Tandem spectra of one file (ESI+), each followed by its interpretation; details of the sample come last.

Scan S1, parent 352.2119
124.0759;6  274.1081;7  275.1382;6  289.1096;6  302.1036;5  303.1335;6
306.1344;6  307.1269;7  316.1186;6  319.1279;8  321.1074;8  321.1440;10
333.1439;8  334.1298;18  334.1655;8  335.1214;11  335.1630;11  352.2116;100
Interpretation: Best ion formula, uncertain: C19H30NO5+. Another ion of the same compound would help confirm this. tR 246 s.

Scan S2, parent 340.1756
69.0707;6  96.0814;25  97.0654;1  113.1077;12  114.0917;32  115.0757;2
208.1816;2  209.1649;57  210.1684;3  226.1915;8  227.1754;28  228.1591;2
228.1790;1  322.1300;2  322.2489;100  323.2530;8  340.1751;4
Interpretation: Best ion formula, uncertain: C17H26NO6+. This scan alone may not settle the call. Much of the strong signal is not assigned to this ion. tR 245 s.

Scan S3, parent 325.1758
124.1124;23[C8H14N+]  175.1120;12[C12H15O+ loss of C4H10N2O4]  203.1068;15[C13H15O2+ loss of C3H10N2O3]  220.0965;11  234.1123;12[C13H16NO3+ loss of C3H9NO2]  248.0907;11
248.1291;12[C14H18NO3+ loss of C2H7NO2]  262.1073;12[C14H16NO4+ loss of C2H9NO]  275.1027;17  279.1334;11  280.1184;17[C14H18NO5+ loss of C2H7N]  280.1545;26[C15H22NO4+ loss of CH3NO]
293.1134;17  307.1286;23  307.1662;12[C16H23N2O4+ loss of H2O]  308.1133;28  308.1496;15[C16H22NO5+ loss of NH3]  325.1775;100[C16H25N2O5+ precursor]
Interpretation: The ion is C16H25N2O5+. Another ion of the same compound would help confirm this. (p = 0.94). tR 247 s.

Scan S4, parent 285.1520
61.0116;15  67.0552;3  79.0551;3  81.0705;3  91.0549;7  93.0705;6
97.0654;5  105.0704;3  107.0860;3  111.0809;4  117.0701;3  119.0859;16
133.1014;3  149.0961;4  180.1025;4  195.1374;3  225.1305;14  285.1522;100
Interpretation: Mass differences fit C2H4O2 to 225.1305. Fragments with one fitting formula: 149.0961 C10H13O+, 119.0859 C9H11+, 111.0809 C7H11O+, 107.0860 C8H11+, 105.0704 C8H9+, 97.0654 C6H9O+, 93.0705 C7H9+, 91.0549 C7H7+, 81.0705 C6H9+, 79.0551 C6H7+. Often a marker: 91.0549 (benzyl or tropylium); isomers are possible. Formula: undetermined. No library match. tR 245 s.

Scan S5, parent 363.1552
95.0498;7[C6H7O+]  99.0446;6[C5H7O2+]  124.0761;7[C7H10NO+]  136.0762;6[C8H10NO+]  286.1078;6[C16H16NO4+ loss of C2H7NO2]  299.1312;7
300.1241;6[C17H18NO4+ loss of CH5NO2]  303.1335;10  317.1066;7  317.1454;8  320.1570;6  331.1313;9
345.1036;6  345.1433;23  345.1830;7  346.1284;11  346.1669;7  363.1554;100[C18H23N2O6+ precursor]
Interpretation: Best ion formula, uncertain: C18H23N2O6+. (p = 0.78). tR 244 s.

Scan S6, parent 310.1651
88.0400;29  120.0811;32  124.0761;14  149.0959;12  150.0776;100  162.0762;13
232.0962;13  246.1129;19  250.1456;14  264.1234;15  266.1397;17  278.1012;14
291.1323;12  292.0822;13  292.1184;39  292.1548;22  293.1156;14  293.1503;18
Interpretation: Mass differences fit H2O to 292.1548, C2H6O to 264.1234, C2H4O2 to 250.1456. Fragments with one fitting formula: 150.0776 C6H8N5+, 124.0761 C7H10NO+, 120.0811 C8H10N+, 88.0400 C3H6NO2+. Often a marker: 120.0811 (phenylalanine immonium); isomers are possible. Formula: undetermined. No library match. tR 244 s.

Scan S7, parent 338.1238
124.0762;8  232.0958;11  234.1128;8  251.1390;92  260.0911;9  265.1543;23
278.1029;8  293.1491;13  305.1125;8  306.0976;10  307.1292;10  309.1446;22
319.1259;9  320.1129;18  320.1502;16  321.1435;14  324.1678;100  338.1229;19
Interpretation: The ion is C16H20NO7+. This scan alone may not settle the call. tR 252 s.

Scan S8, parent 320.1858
105.0704;2[C8H9+]  120.0578;2[C8H8O+•]  122.0604;3  171.0806;2[C12H11O+ loss of C6H15NO3]  173.0963;2[C12H13O+ loss of C6H13NO3]  213.1275;2[C15H17O+ loss of C3H9NO3]
243.1117;2  274.1089;2  275.0998;2  275.1368;4  289.1187;7  302.1052;3
302.1419;2  302.1762;3[C18H24NO3+ loss of H2O]  303.0950;2  303.1329;6  303.1697;2  320.1860;100[C18H26NO4+ precursor]
Interpretation: The ion is C18H26NO4+. This scan alone may not settle the call. (p = 0.92). tR 243 s.

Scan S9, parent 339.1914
69.0706;4[C5H9+]  96.0813;14[C6H10N+]  113.1078;7[C6H13N2+]  114.0917;22[C6H12NO+]  209.1648;34[C12H21N2O+ loss of C5H6O4]  226.1917;4
227.1753;17[C12H23N2O2+ loss of C5H4O3]  251.1391;26[C13H19N2O3+ loss of C4H8O2]  262.1074;4[C14H16NO4+ loss of C3H11NO]  265.1544;7  293.1498;4[C15H21N2O4+ loss of C2H6O]  307.1294;6
309.1439;7  321.1442;8  322.1288;7  322.2487;60  324.1680;30[C16H24N2O5+•]  339.1923;100[C17H27N2O5+ precursor]
Interpretation: Best ion formula, uncertain: C17H27N2O5+. This scan alone may not settle the call. (p = 0.77). tR 251 s.

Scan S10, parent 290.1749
84.0452;12[C4H6NO+]  84.0815;3[C5H10N+]  86.0971;29[C5H12N+]  87.1006;3  99.0446;15[C5H7O2+ loss of C12H17NO]  120.0810;6[C8H10N+ loss of C9H14O3]
138.0549;3[C7H8NO2+ loss of C10H16O]  144.0657;4[C6H10NO3+ loss of C11H14]  146.1176;17[C7H16NO2+ loss of C10H8O]  231.1149;5  245.1294;16  246.1118;6
257.1285;5  259.1089;3  272.0922;4  273.1242;16  274.1074;5  290.1755;100[C17H24NO3+ precursor]
Interpretation: Best ion formula, uncertain: C17H24NO3+. This scan alone may not settle the call. (p = 0.79). tR 248 s.

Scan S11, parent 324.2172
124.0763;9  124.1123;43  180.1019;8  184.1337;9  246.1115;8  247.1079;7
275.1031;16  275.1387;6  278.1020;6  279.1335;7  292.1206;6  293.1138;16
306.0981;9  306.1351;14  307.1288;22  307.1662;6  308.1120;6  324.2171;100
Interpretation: Best ion formula, uncertain: C18H30NO4+. tR 244 s.

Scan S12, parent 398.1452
70.0659;35[C4H8N+]  95.0498;30[C6H7O+]  109.0656;35[C7H9O+]  137.0595;30[C8H9O2+]  187.1121;36[C13H15O+]  189.0914;31[C12H13O2+]
203.1074;45[C13H15O2+ loss of C5H9NO7]  231.1015;32[C14H15O3+ loss of C4H9NO6]  239.1056;31  319.1241;31  334.1304;43[C17H20NO6+ loss of CH2O2 + H2O]  335.1172;30
348.1054;31  352.1409;37[C17H22NO7+ loss of CH2O2]  366.1199;49[C17H20NO8+ loss of CH4O]  379.1472;48  380.1295;100  381.1653;43
Interpretation: Best ion formula, uncertain: C18H24NO9+. This scan alone may not settle the call. (p = 0.70). tR 245 s.

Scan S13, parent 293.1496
122.0600;4[C7H8NO+ loss of C8H13NO3]  124.0759;9[C7H10NO+ loss of C8H11NO3]  138.1275;4[C9H16N+ loss of C6H5NO4]  163.0867;4[C9H11N2O+ loss of C6H10O3]  216.1019;6[C13H14NO2+ loss of C2H7NO2]  230.0811;4[C13H12NO3+ loss of C2H9NO]
233.1313;4  234.1134;6[C13H16NO3+ loss of C2H5NO]  247.1431;3  248.1276;8  261.1238;16[C14H17N2O3+ loss of CH4O]  262.1067;23
274.1082;4  275.1029;5  275.1389;11[C15H19N2O3+ loss of H2O]  276.0876;4  276.1237;11[C15H18NO4+ loss of NH3]  293.1505;100[C15H21N2O4+ precursor]
Interpretation: C15H21N2O4+; most likely C15H20N2O4 as [M+H]+. No structure assigned. (p = 0.86). tR 247 s.
Candidates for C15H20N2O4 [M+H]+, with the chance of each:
  Epiderstatin, CC1CC(C)C(O)=NC1=CC(=O)CC1CC(=O)N=C(O)C1: 14%
  Bripiodionen, CC(C)C1OC(=C2C(=O)C(CC(N)=O)N=C2O)C=CC1C: 10%
  other: 76%

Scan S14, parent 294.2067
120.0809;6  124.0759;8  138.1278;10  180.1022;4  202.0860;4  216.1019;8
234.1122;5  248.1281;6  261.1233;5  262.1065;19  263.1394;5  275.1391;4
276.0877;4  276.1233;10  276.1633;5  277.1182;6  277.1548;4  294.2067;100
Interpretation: C17H28NO3+; most likely C17H27NO3 as [M+H]+. No structure assigned. tR 246 s.

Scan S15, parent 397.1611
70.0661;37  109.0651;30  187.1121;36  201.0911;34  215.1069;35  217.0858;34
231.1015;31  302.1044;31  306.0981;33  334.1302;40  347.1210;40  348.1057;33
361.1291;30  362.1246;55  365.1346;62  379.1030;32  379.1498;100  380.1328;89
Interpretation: Mass differences fit CH4O to 365.1346, H2O + NH3 to 362.1246, C3H9NO2 to 306.0981. Fragments with one fitting formula: 109.0651 C7H9O+. Formula: undetermined. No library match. tR 248 s.

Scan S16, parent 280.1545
74.0609;24[C3H8NO+]  86.0972;12[C5H12N+ loss of C10H10O4]  113.0238;16[C5H5O3+ loss of C10H17NO]  117.0550;19[C5H9O3+ loss of C10H13NO]  120.0811;52[C8H10N+ loss of C7H12O4]  136.0619;38[C4H10NO4+ loss of C11H12]
180.1019;59[C10H14NO2+ loss of C5H8O2]  188.0566;100  206.0657;16  220.0815;38  221.1286;13  234.1124;16[C13H16NO3+ loss of C2H6O]
249.1234;11  262.1083;18  262.1439;37[C15H20NO3+ loss of H2O]  263.1017;11  263.1399;15  280.1549;74[C15H22NO4+ precursor]
Interpretation: Best ion formula, uncertain: C15H22NO4+. (p = 0.84). tR 244 s.

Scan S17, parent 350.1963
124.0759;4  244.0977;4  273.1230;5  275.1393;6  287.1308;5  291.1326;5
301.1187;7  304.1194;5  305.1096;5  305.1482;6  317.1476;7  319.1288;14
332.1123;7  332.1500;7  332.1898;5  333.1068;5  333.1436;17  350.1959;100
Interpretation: Best ion formula, uncertain: C19H28NO5+. This scan alone may not settle the call. tR 247 s.

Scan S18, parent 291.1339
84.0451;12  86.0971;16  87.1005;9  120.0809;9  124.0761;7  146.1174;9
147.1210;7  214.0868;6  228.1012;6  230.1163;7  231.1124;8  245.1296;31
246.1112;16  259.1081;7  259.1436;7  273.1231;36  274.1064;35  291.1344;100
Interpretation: The ion is C15H19N2O4+. tR 251 s.

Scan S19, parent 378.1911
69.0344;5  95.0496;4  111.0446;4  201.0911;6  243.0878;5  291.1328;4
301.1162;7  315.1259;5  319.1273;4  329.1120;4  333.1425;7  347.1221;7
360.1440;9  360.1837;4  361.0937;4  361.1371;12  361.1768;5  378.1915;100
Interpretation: The ion is C20H28NO6+. tR 247 s.

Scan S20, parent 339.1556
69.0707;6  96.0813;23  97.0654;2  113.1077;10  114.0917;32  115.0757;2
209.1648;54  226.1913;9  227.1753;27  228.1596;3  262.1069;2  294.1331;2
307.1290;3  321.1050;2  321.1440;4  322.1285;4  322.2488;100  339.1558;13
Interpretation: The ion is C16H23N2O6+. This scan alone may not settle the call. tR 243 s.

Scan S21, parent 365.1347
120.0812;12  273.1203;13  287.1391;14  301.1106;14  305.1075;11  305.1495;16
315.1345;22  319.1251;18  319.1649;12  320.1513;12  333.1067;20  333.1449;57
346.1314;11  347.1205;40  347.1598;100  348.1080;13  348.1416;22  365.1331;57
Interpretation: Mass differences fit NH3 to 348.1080. Fragments with one fitting formula: 120.0812 C8H10N+. Formula: undetermined. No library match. tR 247 s.

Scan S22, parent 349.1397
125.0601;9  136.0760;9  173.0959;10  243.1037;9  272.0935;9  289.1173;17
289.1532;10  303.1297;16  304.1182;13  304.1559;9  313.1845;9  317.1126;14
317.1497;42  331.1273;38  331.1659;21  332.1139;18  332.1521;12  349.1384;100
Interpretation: Mass differences fit NH3 to 332.1139, CH3NO to 304.1182. Fragments with one fitting formula: 136.0760 C8H10NO+, 125.0601 C7H9O2+. Often a marker: 136.0760 (tyrosine immonium); isomers are possible. Formula: undetermined. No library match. tR 251 s.

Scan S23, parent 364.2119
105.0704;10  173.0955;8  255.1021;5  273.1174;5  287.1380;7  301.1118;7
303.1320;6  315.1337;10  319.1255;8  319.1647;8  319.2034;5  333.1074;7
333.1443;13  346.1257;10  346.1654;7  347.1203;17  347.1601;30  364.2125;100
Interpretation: C20H30NO5+; most likely C20H26O5 as [M+NH4]+. No structure assigned. tR 250 s.

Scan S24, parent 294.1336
120.0811;18[C8H10N+ loss of C7H10O5]  124.0759;26[C7H10NO+ loss of C8H10O4]  138.1277;34[C9H16N+ loss of C6H4O5]  180.1017;11[C10H14NO2+ loss of C5H6O3]  216.1018;19[C13H14NO2+ loss of C2H6O3]  234.1119;18
244.0970;13[C14H14NO3+ loss of CH6O2]  248.1281;18[C14H18NO3+ loss of CH2O2]  261.1230;19  262.1066;63  263.1052;14  263.1389;15
275.1390;14  276.0878;12  276.1233;36[C15H18NO4+ loss of H2O]  276.1596;17  277.1180;18  294.1340;100[C15H20NO5+ precursor]
Interpretation: C15H20NO5+; most likely C15H19NO5 as [M+H]+. No structure assigned. (p = 0.84). tR 246 s.

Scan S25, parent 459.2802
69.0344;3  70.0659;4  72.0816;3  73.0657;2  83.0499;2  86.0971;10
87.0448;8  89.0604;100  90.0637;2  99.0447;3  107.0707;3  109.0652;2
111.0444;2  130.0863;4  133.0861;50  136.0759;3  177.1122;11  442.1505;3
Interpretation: Fragments with one fitting formula: 89.0604 C4H9O2+, 87.0448 C4H7O2+, 86.0971 C5H12N+. Often a marker: 89.0604 (polyethylene glycol unit); isomers are possible. Formula: undetermined. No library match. tR 247 s.

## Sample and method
Source given for the study: environmental samples
Preparation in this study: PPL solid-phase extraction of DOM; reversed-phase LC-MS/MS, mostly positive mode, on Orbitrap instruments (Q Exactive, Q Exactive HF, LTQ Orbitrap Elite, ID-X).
Material: marine dissolved organic matter, PPL extract
Extract: PPL solid-phase extraction
Method: laboratory 12
Study: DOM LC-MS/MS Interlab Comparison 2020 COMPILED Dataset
